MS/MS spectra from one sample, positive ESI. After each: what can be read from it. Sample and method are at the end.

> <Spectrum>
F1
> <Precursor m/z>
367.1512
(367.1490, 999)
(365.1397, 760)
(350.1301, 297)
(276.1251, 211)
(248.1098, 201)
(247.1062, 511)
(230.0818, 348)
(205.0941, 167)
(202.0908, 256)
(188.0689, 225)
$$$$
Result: The ion is C17H23N2O7+. A better scan would help confirm this. RT 0.6 min.

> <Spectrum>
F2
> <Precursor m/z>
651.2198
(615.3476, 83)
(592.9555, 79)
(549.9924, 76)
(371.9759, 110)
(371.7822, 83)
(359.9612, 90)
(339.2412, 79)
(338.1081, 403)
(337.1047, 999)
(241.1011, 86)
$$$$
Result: The ion is C36H36NaO10+. A better scan would help confirm this. RT 1.0 min.

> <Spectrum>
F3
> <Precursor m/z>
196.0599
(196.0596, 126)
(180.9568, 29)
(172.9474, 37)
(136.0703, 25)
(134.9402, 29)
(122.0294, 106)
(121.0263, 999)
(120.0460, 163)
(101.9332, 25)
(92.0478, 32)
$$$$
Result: Precursor loses C2H5NO2 to 121.0263. The ion is C9H10NO4+. A better scan would help confirm this. RT 1.0 min.

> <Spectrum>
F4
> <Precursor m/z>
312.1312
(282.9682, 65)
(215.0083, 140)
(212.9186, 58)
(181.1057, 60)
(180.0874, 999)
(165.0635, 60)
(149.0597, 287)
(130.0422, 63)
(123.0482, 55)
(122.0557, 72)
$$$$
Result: Precursor loses C5H8O4 to 180.0874. [M+H]+ of C12H17N5O5; a weak lead is N2,N2-Dimethylguanosine, CN(C)c1nc2c(ncn2C2OC(CO)C(O)C2O)c(=O)[nH]1 or something close to it. RT 1.2 min.
Structure candidates for C12H17N5O5 [M+H]+, most likely first: 0.46 N2,N2-Dimethylguanosine, CN(C)c1nc2c(ncn2C2OC(CO)C(O)C2O)c(=O)[nH]1; 0.54 other

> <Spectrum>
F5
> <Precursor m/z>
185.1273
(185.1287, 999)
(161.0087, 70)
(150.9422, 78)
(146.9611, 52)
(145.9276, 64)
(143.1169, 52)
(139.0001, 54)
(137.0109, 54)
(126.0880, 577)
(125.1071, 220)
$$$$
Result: Precursor loses C2H4O2 to 125.1071. Peaks explained: 143.1169 C7H15N2O+, 125.1071 C7H13N2+. Best ion formula, uncertain: C9H17N2O2+. RT 1.2 min.

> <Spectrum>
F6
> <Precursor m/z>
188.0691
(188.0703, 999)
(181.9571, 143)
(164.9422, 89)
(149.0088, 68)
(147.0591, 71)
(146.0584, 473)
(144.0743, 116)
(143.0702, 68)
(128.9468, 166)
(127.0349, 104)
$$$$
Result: Precursor loses C2H2O to 146.0584. Best ion formula, uncertain: C11H10NO2+. RT 1.3 min.

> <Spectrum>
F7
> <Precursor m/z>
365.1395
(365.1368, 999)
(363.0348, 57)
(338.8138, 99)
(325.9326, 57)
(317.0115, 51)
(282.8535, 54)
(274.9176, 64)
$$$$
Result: Best ion formula, uncertain: C20H22NaO5+. This ion alone may not settle the call. RT 1.4 min.

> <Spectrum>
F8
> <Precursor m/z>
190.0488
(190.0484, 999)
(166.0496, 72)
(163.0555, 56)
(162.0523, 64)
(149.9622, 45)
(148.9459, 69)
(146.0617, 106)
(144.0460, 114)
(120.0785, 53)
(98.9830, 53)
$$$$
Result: Precursor loses CO to 162.0523. The ion is C10H8NO3+. A better scan would help confirm this. RT 2.0 min.

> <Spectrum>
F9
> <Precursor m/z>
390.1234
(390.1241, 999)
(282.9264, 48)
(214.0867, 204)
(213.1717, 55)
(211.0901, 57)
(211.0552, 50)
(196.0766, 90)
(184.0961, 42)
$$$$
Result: Best ion formula, uncertain: C16H24NO8S+. A better scan would help confirm this. RT 2.0 min.

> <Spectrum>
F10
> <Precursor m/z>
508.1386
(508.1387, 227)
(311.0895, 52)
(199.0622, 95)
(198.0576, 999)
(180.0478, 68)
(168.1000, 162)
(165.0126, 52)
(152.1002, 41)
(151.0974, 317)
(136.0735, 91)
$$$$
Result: Fragments: 198.0576 C9H12NO2S+, 168.1000 C9H14NO2+, 151.0974 C6H15O4+. Best ion formula, uncertain: C22H26N3O9S+. RT 2.1 min.
Structure candidates for C22H25N3O9S [M+H]+, most likely first: 0.14 COc1c(C)cnc(CS(=O)c2nc3ccc(OC4OC(C(=O)O)C(O)C(O)C4O)cc3[nH]2)c1C (in silico); 0.86 other

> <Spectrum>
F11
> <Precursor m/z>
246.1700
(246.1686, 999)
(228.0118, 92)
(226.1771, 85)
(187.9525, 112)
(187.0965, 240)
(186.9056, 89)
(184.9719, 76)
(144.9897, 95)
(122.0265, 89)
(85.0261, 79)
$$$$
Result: Precursor loses C3H9N to 187.0965. The ion is C12H24NO4+. A better scan would help confirm this. RT 2.1 min.

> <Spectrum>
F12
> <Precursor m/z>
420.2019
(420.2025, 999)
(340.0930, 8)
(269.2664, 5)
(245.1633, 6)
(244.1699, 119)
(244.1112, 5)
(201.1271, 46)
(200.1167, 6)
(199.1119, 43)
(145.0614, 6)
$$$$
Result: Precursor loses C6H8O6 to 244.1699. Main product ions: 244.1699 C16H22NO+, 201.1271 C14H17O+, 199.1119 C14H15O+. [M+H]+ of C22H29NO7; a weak lead is O=C(O)C1OC(Oc2ccc3c(c2)C24CCCCC2C(C3)NCC4)C(O)C(O)C1O or something close to it. Class: Morphinans. RT 2.1 min.
Structure candidates for C22H29NO7 [M+H]+, most likely first: 0.65 O=C(O)C1OC(Oc2ccc3c(c2)C24CCCCC2C(C3)NCC4)C(O)C(O)C1O; 0.04 O=C(O)C1OC(Oc2ccc3c(c2)C24CCNC(CC2)CC4CC3)C(O)C(O)C1O; 0.31 other

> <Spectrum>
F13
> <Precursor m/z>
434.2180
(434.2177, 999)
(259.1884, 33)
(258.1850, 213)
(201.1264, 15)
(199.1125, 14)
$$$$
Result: Precursor loses C6H8O6 to 258.1850. Fragments: 258.1850 C17H24NO+, 201.1264 C14H17O+. [M+H]+ of C23H31NO7; a weak lead is dextrorphan O-glucuronide, CN1CCC23CCCCC2C1Cc1ccc(OC2OC(C(=O)O)C(O)C(O)C2O)cc13 or something close to it. Class: Morphinans. RT 2.2 min.
Structure candidates for C23H31NO7 [M+H]+, most likely first: 0.68 dextrorphan O-glucuronide, CN1CCC23CCCCC2C1Cc1ccc(OC2OC(C(=O)O)C(O)C(O)C2O)cc13; 0.03 C[N+]1(C2OC(C(=O)[O-])C(O)C(O)C2O)CCC23CCCCC2C1Cc1ccc(O)cc13 (in silico); 0.29 other

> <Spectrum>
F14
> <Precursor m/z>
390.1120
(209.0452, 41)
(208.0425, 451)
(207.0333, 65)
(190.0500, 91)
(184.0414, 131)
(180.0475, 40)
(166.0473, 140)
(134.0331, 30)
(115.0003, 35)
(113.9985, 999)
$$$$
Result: Fragments: 208.0425 C10H10NO2S+, 190.0500 C10H8NO3+, 184.0414 C8H10NO2S+, 180.0475 C9H10NOS+. The ion is C18H20N3O5S+. RT 2.2 min.

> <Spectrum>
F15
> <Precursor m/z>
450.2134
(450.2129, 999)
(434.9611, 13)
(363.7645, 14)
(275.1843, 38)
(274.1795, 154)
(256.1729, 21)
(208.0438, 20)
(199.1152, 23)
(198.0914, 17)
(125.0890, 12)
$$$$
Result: Precursor loses C6H8O6 to 274.1795. Likely formula C23H31NO8 ([M+H]+, ion C23H32NO8+). A better scan would help confirm this. RT 2.2 min.
Structure candidates for C23H31NO8 [M+H]+, most likely first: 0.08 C[N+]1([O-])CCC23CCCCC2C1Cc1ccc(OC2OC(C(=O)O)C(O)C(O)C2O)cc13 (in silico); 0.08 CN1CCC23CCCCC2C1C(O)c1ccc(OC2OC(C(=O)O)C(O)C(O)C2O)cc13; 0.84 other

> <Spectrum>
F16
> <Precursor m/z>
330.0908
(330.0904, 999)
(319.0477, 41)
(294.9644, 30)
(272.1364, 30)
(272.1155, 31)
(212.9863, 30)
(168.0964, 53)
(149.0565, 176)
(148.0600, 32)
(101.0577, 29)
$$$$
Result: Best ion formula, uncertain: C16H16N3O3S+. This ion alone may not settle the call. RT 2.3 min.

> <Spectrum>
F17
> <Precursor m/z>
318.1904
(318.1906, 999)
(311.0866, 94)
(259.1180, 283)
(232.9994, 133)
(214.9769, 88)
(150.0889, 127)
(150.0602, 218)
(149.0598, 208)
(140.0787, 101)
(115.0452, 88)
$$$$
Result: Precursor loses C3H9N to 259.1180. Best ion formula, uncertain: C15H28NO6+. A better scan would help confirm this. RT 2.3 min.

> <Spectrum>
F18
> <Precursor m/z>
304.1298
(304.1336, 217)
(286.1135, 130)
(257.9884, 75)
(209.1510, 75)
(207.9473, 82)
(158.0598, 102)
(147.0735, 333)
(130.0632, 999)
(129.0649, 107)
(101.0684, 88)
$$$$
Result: Fragments: 130.0632 C9H8N+, 129.0649 C5H9N2O2+. Tentatively indol-3-ylacetylglutamine, NC(=O)CCC(NC(=O)Cc1c[nH]c2ccccc12)C(=O)O (C15H17N3O4, [M+H]+). Class: Carboxylic acids and derivatives. RT 2.4 min.
Structure candidates for C15H17N3O4 [M+H]+, most likely first: 0.62 indol-3-ylacetylglutamine, NC(=O)CCC(NC(=O)Cc1c[nH]c2ccccc12)C(=O)O; 0.05 NC(=O)CCC(NC(=O)Cc1cc2ccccc2[nH]1)C(=O)O; 0.33 other

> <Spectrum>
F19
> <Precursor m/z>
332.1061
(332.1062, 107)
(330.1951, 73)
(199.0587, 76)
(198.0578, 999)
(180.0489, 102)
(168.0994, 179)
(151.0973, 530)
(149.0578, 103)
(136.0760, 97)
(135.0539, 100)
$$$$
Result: Peaks explained: 198.0578 C9H12NO2S+, 168.0994 C9H14NO2+. Likely COc1c(C)cnc(CS(=O)c2nc3ccc(O)cc3[nH]2)c1C (C16H17N3O3S, [M+H]+). Class: Benzimidazoles. RT 2.4 min.
Structure candidates for C16H17N3O3S [M+H]+, most likely first: 0.73 COc1c(C)cnc(CS(=O)c2nc3ccc(O)cc3[nH]2)c1C; 0.03 COc1c(C)cnc(CS(=O)c2nc3c([nH]2)C=CCC3=O)c1C; 0.24 other

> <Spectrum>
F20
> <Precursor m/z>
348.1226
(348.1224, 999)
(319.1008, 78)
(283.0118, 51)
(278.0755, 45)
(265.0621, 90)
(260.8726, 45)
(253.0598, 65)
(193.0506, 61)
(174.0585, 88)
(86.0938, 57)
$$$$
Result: Best ion formula, uncertain: C21H18NO4+. A better scan would help confirm this. RT 2.5 min.

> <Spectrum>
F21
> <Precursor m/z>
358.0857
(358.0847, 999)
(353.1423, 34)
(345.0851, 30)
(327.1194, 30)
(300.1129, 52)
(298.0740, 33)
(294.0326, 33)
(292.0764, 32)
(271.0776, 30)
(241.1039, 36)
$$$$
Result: Best ion formula, uncertain: C17H16N3O4S+. A better scan would help confirm this. RT 2.6 min.

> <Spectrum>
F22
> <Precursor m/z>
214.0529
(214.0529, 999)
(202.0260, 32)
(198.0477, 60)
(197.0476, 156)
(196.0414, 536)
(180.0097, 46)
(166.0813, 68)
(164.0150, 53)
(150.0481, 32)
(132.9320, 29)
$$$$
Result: Precursor loses H2O to 196.0414. Best ion formula, uncertain: C9H12NO3S+. A better scan would help confirm this. RT 2.6 min.

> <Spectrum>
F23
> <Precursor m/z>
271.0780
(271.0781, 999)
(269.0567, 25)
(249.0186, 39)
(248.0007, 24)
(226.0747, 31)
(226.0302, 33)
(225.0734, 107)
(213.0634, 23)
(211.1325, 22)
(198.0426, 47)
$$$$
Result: Precursor loses CH2O2 to 225.0734. The ion is C10H16NaO7+. A better scan would help confirm this. RT 2.6 min.

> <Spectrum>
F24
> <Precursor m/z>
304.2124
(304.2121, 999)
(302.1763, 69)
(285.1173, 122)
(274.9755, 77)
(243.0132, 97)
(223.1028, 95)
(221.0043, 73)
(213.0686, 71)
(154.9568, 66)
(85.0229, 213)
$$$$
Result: Best ion formula, uncertain: C15H30NO5+. A better scan would help confirm this. RT 2.6 min.

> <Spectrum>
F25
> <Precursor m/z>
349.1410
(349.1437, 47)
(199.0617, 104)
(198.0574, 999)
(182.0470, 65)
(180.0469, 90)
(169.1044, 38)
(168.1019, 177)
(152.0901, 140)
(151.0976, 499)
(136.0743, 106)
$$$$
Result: Best ion formula, uncertain: C20H22NaO4+. This ion alone may not settle the call. Some main peaks are unassigned, so the spectrum may be mixed. RT 2.7 min.

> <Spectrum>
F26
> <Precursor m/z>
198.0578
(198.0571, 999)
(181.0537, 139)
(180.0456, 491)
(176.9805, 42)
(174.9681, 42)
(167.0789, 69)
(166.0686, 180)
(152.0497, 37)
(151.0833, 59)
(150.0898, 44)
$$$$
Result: Precursor loses H2O to 180.0456. Likely formula C9H11NO2S ([M+H]+, ion C9H12NO2S+). A better scan would help confirm this. RT 2.7 min.

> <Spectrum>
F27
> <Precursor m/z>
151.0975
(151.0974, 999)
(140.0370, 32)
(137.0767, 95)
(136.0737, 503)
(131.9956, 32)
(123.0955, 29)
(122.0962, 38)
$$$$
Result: Best ion formula, uncertain: C7H11N4+. RT 2.7 min.

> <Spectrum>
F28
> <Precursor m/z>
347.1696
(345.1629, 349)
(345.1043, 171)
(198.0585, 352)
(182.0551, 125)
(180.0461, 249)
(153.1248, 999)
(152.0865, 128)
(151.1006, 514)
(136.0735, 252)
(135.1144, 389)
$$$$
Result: Best ion formula, uncertain: C16H27O8+. A better scan would help confirm this. Some main peaks are unassigned, so the spectrum may be mixed. RT 2.8 min.

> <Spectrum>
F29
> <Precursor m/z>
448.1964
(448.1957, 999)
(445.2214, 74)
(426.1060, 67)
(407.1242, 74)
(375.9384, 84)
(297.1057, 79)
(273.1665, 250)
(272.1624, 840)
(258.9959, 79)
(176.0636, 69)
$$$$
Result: Precursor loses C6H8O6 to 272.1624. Likely formula C23H29NO8 ([M+H]+, ion C23H30NO8+). A better scan would help confirm this. RT 2.8 min.

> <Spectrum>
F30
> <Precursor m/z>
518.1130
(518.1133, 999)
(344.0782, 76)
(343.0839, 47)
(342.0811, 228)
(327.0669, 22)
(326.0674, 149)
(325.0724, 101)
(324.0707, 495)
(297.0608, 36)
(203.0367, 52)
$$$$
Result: Precursor loses C6H8O6 to 342.0811. The ion is C24H22ClFN3O7+. RT 2.8 min.

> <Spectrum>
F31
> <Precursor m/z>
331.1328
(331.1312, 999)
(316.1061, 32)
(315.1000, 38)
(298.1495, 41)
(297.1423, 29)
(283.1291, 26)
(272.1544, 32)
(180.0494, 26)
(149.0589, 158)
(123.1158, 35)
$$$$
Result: Precursor loses H2S to 297.1423, CH4S to 283.1291. RT 2.8 min.

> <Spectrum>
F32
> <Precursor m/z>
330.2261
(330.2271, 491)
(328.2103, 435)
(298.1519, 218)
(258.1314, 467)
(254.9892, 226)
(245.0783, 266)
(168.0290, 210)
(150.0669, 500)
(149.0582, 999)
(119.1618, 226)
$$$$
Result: The ion is C17H32NO5+. A better scan would help confirm this. RT 2.9 min.

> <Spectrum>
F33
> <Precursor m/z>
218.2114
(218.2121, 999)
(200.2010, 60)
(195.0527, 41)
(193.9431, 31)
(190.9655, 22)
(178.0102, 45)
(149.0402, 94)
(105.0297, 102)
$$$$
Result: Precursor loses H2O to 200.2010. Best ion formula, uncertain: C12H28NO2+. A better scan would help confirm this. RT 2.9 min.

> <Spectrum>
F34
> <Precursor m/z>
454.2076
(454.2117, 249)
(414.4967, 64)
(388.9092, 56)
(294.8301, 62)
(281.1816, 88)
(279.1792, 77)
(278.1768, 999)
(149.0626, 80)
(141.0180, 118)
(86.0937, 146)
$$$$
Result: Precursor loses C6H8O6 to 278.1768. The ion is C22H32NO9+. A better scan would help confirm this. RT 2.9 min.

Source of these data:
Organism: Homo sapiens
Mass spectrometer: maXis
Run details: clinical group: healthy; material: urine
Study: DrugMetabolism
Repository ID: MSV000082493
